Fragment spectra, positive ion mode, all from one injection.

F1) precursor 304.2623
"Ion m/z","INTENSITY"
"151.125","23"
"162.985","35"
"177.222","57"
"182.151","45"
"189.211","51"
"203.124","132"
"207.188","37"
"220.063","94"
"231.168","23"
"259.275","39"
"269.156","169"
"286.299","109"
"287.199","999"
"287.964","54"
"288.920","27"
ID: The ion is C20H34NO+. A better scan would help confirm this. Much of the strong signal is not assigned to this ion. Retention 20.7 min.

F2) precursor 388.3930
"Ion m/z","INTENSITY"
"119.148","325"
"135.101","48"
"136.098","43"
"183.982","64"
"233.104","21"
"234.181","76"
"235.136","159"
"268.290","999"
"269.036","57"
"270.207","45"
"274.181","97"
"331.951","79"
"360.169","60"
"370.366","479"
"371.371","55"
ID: The ion is C27H50N+. A better scan would help confirm this. Retention 22.1 min.

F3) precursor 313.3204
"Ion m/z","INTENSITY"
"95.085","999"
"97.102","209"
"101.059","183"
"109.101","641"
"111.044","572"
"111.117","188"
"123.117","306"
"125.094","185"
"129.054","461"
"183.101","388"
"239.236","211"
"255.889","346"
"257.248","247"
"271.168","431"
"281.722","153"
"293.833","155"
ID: Best ion formula, uncertain: C19H41N2O+. The call may need more than this one scan. Retention 22.0 min.

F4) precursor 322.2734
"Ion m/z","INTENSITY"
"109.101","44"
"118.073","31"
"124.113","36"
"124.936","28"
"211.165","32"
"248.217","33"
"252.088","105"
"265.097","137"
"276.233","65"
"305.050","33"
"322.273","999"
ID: Best ion formula, uncertain: C20H36NO2+. Retention 22.0 min.

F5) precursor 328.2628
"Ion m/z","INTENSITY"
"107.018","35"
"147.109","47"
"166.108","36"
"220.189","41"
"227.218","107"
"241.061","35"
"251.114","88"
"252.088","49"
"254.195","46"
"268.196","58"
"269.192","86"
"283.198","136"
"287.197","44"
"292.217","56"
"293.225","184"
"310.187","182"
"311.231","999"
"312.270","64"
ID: Best ion formula, uncertain: C22H34NO+. A better scan would help confirm this. Much of the strong signal is not assigned to this ion. Retention 20.5 min.

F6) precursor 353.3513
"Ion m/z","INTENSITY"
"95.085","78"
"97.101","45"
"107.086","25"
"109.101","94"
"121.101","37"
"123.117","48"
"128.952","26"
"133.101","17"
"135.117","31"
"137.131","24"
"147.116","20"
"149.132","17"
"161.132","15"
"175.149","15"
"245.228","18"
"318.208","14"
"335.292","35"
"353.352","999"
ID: By mass alone: 149.132 C11H17+, 147.116 C11H15+, 135.117 C10H15+, 133.101 C10H13+, 123.117 C9H15+, 121.101 C9H13+, 109.101 C8H13+, 107.086 C8H11+, 97.101 C7H13+, 95.085 C7H11+. Tentative formulas, best first: C22H45N2O+, score 0.43. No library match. Retention 21.8 min.

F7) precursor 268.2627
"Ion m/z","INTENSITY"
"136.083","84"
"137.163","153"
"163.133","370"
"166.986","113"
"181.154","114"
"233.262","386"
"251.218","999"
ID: The ion is C17H34NO+. A better scan would help confirm this. Much of the strong signal is not assigned to this ion. Retention 21.7 min.

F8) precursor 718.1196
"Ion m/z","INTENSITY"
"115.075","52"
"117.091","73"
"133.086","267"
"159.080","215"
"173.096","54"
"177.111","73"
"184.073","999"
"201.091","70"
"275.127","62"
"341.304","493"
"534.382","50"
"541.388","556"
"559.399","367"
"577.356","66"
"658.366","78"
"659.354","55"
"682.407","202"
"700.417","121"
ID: By mass alone: 133.086 C6H13O3+, 117.091 C6H13O2+. Formula: undetermined. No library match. Retention 21.1 min.

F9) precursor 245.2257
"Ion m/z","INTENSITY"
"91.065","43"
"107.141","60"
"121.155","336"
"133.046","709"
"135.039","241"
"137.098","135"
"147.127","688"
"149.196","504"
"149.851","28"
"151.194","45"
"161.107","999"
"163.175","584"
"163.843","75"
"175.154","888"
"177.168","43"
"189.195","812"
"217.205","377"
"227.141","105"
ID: The ion is C18H29+. A better scan would help confirm this. Much of the strong signal is not assigned to this ion. Retention 22.8 min.

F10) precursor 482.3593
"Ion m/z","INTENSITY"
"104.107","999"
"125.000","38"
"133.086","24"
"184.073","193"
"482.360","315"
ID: Probably LPC O-16:0, C24H52NO6P, as [M+H]+. Retention 20.4 min.
Peak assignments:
104.107 = C5H14NO+
184.073 = C5H15NO4P+
482.360 = C24H53NO6P+ precursor

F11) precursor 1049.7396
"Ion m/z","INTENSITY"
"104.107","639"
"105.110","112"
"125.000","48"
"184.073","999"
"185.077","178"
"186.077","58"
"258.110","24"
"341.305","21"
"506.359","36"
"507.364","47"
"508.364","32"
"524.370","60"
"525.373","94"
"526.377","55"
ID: Best ion formula, uncertain: C52H109N2O14P2+. The selected precursor is its M+2 isotope peak. Retention 23.1 min.

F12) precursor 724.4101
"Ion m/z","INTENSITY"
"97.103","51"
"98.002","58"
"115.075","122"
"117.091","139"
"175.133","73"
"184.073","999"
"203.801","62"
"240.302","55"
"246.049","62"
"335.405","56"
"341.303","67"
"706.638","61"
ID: By mass alone: 117.091 C6H13O2+, 115.075 C6H11O2+. Formula: undetermined. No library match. Retention 22.7 min.

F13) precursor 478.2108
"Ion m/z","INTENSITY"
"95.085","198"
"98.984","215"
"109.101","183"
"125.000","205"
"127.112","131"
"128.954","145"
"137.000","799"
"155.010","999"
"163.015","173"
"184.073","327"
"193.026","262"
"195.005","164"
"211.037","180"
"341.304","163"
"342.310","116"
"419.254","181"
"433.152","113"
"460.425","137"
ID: By mass alone: 127.112 C8H15O+, 109.101 C8H13+, 95.085 C7H11+. Formula: undetermined. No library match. Retention 20.4 min.

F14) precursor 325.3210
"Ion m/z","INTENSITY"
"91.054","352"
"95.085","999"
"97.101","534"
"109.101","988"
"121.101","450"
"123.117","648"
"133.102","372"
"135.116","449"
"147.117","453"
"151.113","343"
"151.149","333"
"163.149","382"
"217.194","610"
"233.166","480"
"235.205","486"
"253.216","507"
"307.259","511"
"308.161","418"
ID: By mass alone: 123.117 C9H15+, 121.101 C9H13+, 109.101 C8H13+, 97.101 C7H13+, 95.085 C7H11+, 91.054 C7H7+. Tentative formulas, best first: C20H41N2O+, score 0.14. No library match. Retention 20.6 min.

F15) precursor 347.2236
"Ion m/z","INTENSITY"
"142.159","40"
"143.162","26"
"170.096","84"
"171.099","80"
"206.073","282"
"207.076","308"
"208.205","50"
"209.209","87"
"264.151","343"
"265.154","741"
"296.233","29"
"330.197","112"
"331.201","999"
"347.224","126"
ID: Mass differences fit NH3 to 330.197. By mass alone: 170.096 C12H12N+. Formula: undetermined. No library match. Retention 21.6 min.

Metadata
Species: Mus musculus
Mass spectrometer: LTQ Orbitrap Velos
Preparation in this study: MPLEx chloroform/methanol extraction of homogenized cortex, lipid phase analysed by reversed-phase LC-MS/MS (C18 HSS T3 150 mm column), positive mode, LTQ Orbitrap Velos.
Sample: material: brain cortex; strain: C57BL/6J; extract: MPLEx chloroform/methanol, lipid phase; method: LC-MS/MS lipidomics, positive mode, C18 150 mm; time: 2 days; treatment: wild-type West Nile virus
Title: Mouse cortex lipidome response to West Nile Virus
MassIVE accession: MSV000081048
